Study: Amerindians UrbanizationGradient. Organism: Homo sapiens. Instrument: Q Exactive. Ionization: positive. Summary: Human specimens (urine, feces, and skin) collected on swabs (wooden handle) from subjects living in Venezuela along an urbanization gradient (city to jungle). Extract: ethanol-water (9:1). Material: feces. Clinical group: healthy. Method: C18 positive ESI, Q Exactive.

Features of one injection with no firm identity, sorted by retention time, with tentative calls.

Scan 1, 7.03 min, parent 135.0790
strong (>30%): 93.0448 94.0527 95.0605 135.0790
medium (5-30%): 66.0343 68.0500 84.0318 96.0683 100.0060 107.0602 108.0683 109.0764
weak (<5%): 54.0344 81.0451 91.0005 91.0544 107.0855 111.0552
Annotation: Precursor loses HCN to 108.0683. Fragments with one fitting formula: 107.0602 C6H7N2+, 95.0605 C5H7N2+, 93.0448 C5H5N2+, 68.0500 C4H6N+, 66.0343 C4H4N+.

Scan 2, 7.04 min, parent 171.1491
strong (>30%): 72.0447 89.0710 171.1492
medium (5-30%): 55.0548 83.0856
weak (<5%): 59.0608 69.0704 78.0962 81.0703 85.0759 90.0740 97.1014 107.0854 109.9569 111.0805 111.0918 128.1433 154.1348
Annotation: Likely formula C9H18N2O ([M+H]+, ion C9H19N2O+).
Possible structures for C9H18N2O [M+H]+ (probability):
3-Cyclohexyl-1,1-dimethylurea, CN(C)C(=O)NC1CCCCC1 (28%)
other (72%)
Peaks:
55.0548 C4H7+ (C5H12N2O lost)
72.0447 C3H6NO+ (C6H13N lost)
83.0856 C6H11+ (C3H8N2O lost)
89.0710 C3H9N2O+ (C6H10 lost)
111.0805 C7H11O+ (C2H8N2 lost)
171.1492 precursor

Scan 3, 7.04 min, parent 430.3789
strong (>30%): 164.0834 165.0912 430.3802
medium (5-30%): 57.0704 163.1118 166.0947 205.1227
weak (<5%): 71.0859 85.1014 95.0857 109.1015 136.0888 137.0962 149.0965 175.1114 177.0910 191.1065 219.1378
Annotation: Fragments with one fitting formula: 57.0704 C4H9+. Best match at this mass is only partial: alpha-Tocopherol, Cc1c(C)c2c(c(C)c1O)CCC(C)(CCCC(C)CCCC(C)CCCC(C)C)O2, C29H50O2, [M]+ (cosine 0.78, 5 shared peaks).

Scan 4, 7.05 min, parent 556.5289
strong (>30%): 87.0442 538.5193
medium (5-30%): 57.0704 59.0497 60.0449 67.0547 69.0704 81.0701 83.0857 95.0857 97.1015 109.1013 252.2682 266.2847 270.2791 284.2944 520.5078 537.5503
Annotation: Likely formula C34H69NO4 ([M+H]+, ion C34H70NO4+).
Peaks:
57.0704 C4H9+
59.0497 C3H7O+
60.0449 C2H6NO+
67.0547 C5H7+
69.0704 C5H9+
81.0701 C6H9+
83.0857 C6H11+
87.0442 C4H7O2+
95.0857 C7H11+
97.1015 C7H13+
109.1013 C8H13+
252.2682 C17H34N+
266.2847 C18H36N+
270.2791 C17H36NO+
284.2944 C18H38NO+
520.5078 C34H66NO2+ (2 H2O lost)
538.5193 C34H68NO3+ (H2O lost)

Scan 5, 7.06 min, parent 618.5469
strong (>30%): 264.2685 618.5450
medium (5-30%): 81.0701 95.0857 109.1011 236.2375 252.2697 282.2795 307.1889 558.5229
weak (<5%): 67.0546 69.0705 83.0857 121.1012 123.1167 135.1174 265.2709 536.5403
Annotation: Likely formula C37H73NO4 ([M+Na]+, ion C37H73NNaO4+). This ion alone may not settle the call.
Peaks:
81.0701 C6H9+
95.0857 C7H11+
109.1011 C8H13+
123.1167 C9H15+
236.2375 C16H30N+
252.2697 C17H34N+
264.2685 C18H34N+
282.2795 C18H36NO+
536.5403 C35H70NO2+ (C2H3NaO2 lost)
558.5229 C35H69NNaO2+ (C2H4O2 lost)
618.5450 precursor

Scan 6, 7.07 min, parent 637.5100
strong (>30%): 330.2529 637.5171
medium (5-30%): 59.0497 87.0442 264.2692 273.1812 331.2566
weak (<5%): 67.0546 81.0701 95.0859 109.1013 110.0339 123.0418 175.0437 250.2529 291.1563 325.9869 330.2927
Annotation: Fragments with one fitting formula: 87.0442 C4H7O2+, 59.0497 C3H7O+.

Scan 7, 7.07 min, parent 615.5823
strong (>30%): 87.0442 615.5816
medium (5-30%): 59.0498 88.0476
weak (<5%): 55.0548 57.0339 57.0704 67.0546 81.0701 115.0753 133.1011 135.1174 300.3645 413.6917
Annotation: Fragments with one fitting formula: 87.0442 C4H7O2+, 81.0701 C6H9+, 59.0498 C3H7O+.

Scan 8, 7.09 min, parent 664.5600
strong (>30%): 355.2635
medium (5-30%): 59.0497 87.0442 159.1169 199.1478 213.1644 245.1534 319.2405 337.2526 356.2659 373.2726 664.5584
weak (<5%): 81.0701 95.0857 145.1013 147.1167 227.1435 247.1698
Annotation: Fragments with one fitting formula: 159.1169 C12H15+, 87.0442 C4H7O2+, 59.0497 C3H7O+.
